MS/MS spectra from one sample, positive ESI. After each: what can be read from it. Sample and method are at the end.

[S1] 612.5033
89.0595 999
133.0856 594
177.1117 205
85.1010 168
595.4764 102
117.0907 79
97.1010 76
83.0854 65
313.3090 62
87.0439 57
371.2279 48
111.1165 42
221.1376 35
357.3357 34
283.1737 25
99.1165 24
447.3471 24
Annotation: [M+NH4]+ of C32H66O9; a weak lead is CCCCCCCCCCCCCCCCOCCOCCOCCOCCOCCOCCOCCOCCO or something close to it. Likely class: Organooxygen compounds. RT 708 s.
Annotated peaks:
  595.4764 C32H67O9+
  313.3090 C20H41O2+
  117.0907 C6H13O2+
  111.1165 C8H15+
  97.1010 C7H13+
  87.0439 C4H7O2+
  85.1010 C6H13+
  83.0854 C6H11+
Chance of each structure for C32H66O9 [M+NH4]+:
  CCCCCCCCCCCCCCCCOCCOCCOCCOCCOCCOCCOCCOCCO, p=0.54
  not listed, p=0.46

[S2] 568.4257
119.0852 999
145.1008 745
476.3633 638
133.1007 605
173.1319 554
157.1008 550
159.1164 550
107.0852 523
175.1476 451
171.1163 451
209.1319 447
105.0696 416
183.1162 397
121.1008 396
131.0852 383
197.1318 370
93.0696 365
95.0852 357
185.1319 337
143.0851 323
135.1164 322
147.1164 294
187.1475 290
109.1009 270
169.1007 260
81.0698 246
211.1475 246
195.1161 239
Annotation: By mass alone: 173.1319 C13H17+, 171.1163 C13H15+, 169.1007 C13H13+, 159.1164 C12H15+, 157.1008 C12H13+, 147.1164 C11H15+, 143.0851 C11H11+, 135.1164 C10H15+, 131.0852 C10H11+, 119.0852 C9H11+, 109.1009 C8H13+, 107.0852 C8H11+, 105.0696 C8H9+, 95.0852 C7H11+, 93.0696 C7H9+, 81.0698 C6H9+. Formula candidates: C36H59NO2P+ (100% of fragment height). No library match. RT 712 s.

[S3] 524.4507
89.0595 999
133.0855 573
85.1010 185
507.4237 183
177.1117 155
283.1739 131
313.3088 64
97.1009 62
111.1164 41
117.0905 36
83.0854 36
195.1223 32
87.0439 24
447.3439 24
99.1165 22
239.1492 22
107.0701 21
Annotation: [M+NH4]+ of C28H58O7; a weak lead is CCCCCCCCCCCCCCCCOCCOCCOCCOCCOCCOCCO or something close to it. Likely class: Organooxygen compounds. RT 710 s.
Annotated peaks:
  507.4237 C28H59O7+
  283.1739 C12H27O7+
  111.1164 C8H15+
  97.1009 C7H13+
  85.1010 C6H13+
Chance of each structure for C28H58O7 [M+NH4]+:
  CCCCCCCCCCCCCCCCOCCOCCOCCOCCOCCOCCO, p=0.57
  not listed, p=0.43

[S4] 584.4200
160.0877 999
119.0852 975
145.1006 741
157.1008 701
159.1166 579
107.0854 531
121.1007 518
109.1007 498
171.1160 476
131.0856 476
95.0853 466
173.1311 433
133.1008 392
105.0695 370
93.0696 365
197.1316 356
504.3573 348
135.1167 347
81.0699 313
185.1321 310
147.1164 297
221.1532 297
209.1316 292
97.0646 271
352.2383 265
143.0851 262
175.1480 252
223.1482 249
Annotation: By mass alone: 171.1160 C13H15+, 159.1166 C12H15+, 157.1008 C12H13+, 147.1164 C11H15+, 143.0851 C11H11+, 135.1167 C10H15+, 131.0856 C10H11+, 119.0852 C9H11+, 109.1007 C8H13+, 107.0854 C8H11+, 105.0695 C8H9+, 97.0646 C6H9O+, 95.0853 C7H11+, 93.0696 C7H9+, 81.0699 C6H9+. Formula candidates: C38H54N3O2+ (95% of fragment height). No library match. RT 714 s.

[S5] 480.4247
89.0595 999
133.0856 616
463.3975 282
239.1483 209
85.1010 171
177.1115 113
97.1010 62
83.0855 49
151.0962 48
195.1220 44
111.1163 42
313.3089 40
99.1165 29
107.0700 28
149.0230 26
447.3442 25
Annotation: [M+NH4]+ of C26H54O6; a weak lead is 2-[2-[2-[2-(2-hexadecoxyethoxy)ethoxy]ethoxy]ethoxy]ethanol, CCCCCCCCCCCCCCCCOCCOCCOCCOCCOCCO or something close to it. Likely class: Organooxygen compounds. RT 711 s.
Annotated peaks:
  463.3975 C26H55O6+
  239.1483 C10H23O6+
  195.1220 C8H19O5+
  151.0962 C6H15O4+
  111.1163 C8H15+
  97.1010 C7H13+
  85.1010 C6H13+
  83.0855 C6H11+
Chance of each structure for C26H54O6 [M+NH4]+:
  2-[2-[2-[2-(2-hexadecoxyethoxy)ethoxy]ethoxy]ethoxy]ethanol, CCCCCCCCCCCCCCCCOCCOCCOCCOCCOCCO, p=0.69
  not listed, p=0.31

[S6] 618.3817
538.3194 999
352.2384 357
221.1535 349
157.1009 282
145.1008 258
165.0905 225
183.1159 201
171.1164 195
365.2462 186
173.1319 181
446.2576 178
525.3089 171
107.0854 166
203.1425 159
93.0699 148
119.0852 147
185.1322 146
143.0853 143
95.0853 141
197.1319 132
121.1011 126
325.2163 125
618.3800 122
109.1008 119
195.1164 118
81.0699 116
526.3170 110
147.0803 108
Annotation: By mass alone: 173.1319 C13H17+, 171.1164 C13H15+, 157.1009 C12H13+, 143.0853 C11H11+, 119.0852 C9H11+, 109.1008 C8H13+, 107.0854 C8H11+, 95.0853 C7H11+, 93.0699 C7H9+, 81.0699 C6H9+. No confident formula. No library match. RT 710 s.

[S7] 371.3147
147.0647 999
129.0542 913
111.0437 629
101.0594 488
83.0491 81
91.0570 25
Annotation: Likely Di(2-ethylhexyl) adipate, CCCCC(CC)COC(=O)CCCCC(=O)OCC(CC)CCCC (C22H42O4, [M+H]+). Likely class: Fatty Acyls. RT 713 s.
Annotated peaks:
  147.0647 C6H11O4+
  129.0542 C6H9O3+
  111.0437 C6H7O2+
  101.0594 C5H9O2+
  83.0491 C5H7O+
Chance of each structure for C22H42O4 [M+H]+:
  Di(2-ethylhexyl) adipate, CCCCC(CC)COC(=O)CCCCC(=O)OCC(CC)CCCC, p=0.75
  Dioctyl adipate, CCCCCCCCOC(=O)CCCCC(=O)OCCCCCCCC, p=0.07
  not listed, p=0.18

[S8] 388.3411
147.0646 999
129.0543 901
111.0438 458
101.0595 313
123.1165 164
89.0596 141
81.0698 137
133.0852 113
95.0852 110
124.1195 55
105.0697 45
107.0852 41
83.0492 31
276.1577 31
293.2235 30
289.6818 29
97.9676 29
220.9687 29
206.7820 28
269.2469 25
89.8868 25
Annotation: Likely Di(2-ethylhexyl) adipate, CCCCC(CC)COC(=O)CCCCC(=O)OCC(CC)CCCC (C22H42O4, [M+NH4]+). Likely class: Fatty Acyls. RT 713 s.
Annotated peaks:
  147.0646 C6H11O4+
  129.0543 C6H9O3+
  123.1165 C9H15+
  111.0438 C6H7O2+
  107.0852 C8H11+
  105.0697 C8H9+
  101.0595 C5H9O2+
  95.0852 C7H11+
  81.0698 C6H9+
Chance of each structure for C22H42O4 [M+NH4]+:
  Di(2-ethylhexyl) adipate, CCCCC(CC)COC(=O)CCCCC(=O)OCC(CC)CCCC, p=0.89
  not listed, p=0.11

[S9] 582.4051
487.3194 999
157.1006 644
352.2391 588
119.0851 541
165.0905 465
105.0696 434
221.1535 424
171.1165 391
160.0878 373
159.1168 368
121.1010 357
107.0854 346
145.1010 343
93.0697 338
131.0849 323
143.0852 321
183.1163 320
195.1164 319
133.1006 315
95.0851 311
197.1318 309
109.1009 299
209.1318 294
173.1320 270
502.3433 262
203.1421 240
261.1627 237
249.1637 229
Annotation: By mass alone: 173.1320 C13H17+, 171.1165 C13H15+, 159.1168 C12H15+, 157.1006 C12H13+, 143.0852 C11H11+, 131.0849 C10H11+, 119.0851 C9H11+, 109.1009 C8H13+, 107.0854 C8H11+, 105.0696 C8H9+, 95.0851 C7H11+, 93.0697 C7H9+. No confident formula. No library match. RT 701 s.

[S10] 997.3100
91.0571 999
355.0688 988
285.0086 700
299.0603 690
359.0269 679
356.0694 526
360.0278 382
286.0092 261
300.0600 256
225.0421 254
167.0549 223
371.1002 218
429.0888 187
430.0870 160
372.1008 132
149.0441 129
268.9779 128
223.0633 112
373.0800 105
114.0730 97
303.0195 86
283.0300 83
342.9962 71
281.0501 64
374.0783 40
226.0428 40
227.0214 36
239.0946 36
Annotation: Reads as siloxane background ion. RT 711 s.

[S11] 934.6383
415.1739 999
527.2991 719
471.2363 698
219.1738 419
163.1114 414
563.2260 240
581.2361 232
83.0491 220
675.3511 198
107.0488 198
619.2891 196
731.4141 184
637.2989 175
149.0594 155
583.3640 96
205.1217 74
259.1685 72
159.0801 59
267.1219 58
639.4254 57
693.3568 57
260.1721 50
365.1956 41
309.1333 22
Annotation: Likely CC(C)(C)c1cc(CCC(=O)OCC(CO)(COC(=O)CCc2cc(C(C)(C)C)c(O)c(C(C)(C)C)c2)COC(=O)CCc2cc(C(C)(C)C)c(O)c(C(C)(C)C)c2)cc(C(C)(C)C)c1O (C56H84O10, [M+NH4]+). RT 710 s.
Annotated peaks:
  639.4254 C39H59O7+
  637.2989 C36H45O10+
  581.2361 C32H37O10+
  527.2991 C31H43O7+
  471.2363 C27H35O7+
  415.1739 C23H27O7+
  365.1956 C20H29O6+
  267.1219 C14H19O5+
  259.1685 C17H23O2+
  219.1738 C15H23O+
  205.1217 C13H17O2+
  163.1114 C11H15O+
  159.0801 C11H11O+
  149.0594 C9H9O2+
  107.0488 C7H7O+ hydroxybenzyl
  83.0491 C5H7O+
Chance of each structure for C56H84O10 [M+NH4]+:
  CC(C)(C)c1cc(CCC(=O)OCC(CO)(COC(=O)CCc2cc(C(C)(C)C)c(O)c(C(C)(C)C)c2)COC(=O)CCc2cc(C(C)(C)C)c(O)c(C(C)(C)C)c2)cc(C(C)(C)C)c1O, p=0.75
  not listed, p=0.25

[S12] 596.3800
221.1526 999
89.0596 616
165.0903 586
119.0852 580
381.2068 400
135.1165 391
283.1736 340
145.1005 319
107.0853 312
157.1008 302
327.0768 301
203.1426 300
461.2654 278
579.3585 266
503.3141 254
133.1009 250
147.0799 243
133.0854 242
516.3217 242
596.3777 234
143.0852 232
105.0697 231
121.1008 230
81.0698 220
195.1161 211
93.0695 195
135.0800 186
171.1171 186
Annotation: By mass alone: 157.1008 C12H13+, 143.0852 C11H11+, 135.1165 C10H15+, 135.0800 C9H11O+, 119.0852 C9H11+, 107.0853 C8H11+, 105.0697 C8H9+, 93.0695 C7H9+, 89.0596 C4H9O2+, 81.0698 C6H9+. No confident formula. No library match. RT 715 s.

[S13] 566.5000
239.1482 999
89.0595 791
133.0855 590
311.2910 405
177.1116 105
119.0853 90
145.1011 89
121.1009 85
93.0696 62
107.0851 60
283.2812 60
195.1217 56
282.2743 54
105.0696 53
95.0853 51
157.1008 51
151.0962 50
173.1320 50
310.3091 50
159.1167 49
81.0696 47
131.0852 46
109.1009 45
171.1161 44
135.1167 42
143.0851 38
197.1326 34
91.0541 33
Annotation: By mass alone: 173.1320 C13H17+, 157.1008 C12H13+, 151.0962 C6H15O4+, 119.0853 C9H11+, 107.0851 C8H11+, 105.0696 C8H9+, 95.0853 C7H11+, 93.0696 C7H9+, 89.0595 C4H9O2+. No confident formula. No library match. RT 715 s.

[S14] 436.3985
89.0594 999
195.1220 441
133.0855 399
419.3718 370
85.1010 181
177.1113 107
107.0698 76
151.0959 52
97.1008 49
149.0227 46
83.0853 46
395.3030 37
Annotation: [M+NH4]+ of C24H50O5; probably 2-[2-[2-(2-hexadecoxyethoxy)ethoxy]ethoxy]ethanol, CCCCCCCCCCCCCCCCOCCOCCOCCOCCO or a near isomer. Likely class: Organooxygen compounds. RT 711 s.
Annotated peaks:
  419.3718 C24H51O5+
  195.1220 C8H19O5+
  151.0959 C6H15O4+
  107.0698 C4H11O3+
  97.1008 C7H13+
  85.1010 C6H13+
  83.0853 C6H11+
Chance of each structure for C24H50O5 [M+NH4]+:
  2-[2-[2-(2-hexadecoxyethoxy)ethoxy]ethoxy]ethanol, CCCCCCCCCCCCCCCCOCCOCCOCCOCCO, p=0.73
  not listed, p=0.27

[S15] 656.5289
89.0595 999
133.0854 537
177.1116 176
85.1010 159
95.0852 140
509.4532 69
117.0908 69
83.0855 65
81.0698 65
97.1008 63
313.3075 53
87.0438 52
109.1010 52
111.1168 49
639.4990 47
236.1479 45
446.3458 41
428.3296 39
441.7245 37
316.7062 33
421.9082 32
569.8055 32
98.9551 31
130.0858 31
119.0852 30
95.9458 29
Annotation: [M+NH4]+ of C34H70O10; a weak lead is CCCCCCCCCCCCCCCCOCCOCCOCCOCCOCCOCCOCCOCCOCCO or something close to it. Likely class: Organooxygen compounds. RT 708 s.
Annotated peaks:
  509.4532 C32H61O4+
  236.1479 C10H22NO5+
  117.0908 C6H13O2+
  111.1168 C8H15+
  109.1010 C8H13+
  97.1008 C7H13+
  95.0852 C7H11+
  87.0438 C4H7O2+
  85.1010 C6H13+
  83.0855 C6H11+
  81.0698 C6H9+
Chance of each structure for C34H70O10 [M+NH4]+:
  CCCCCCCCCCCCCCCCOCCOCCOCCOCCOCCOCCOCCOCCOCCO, p=0.65
  not listed, p=0.35
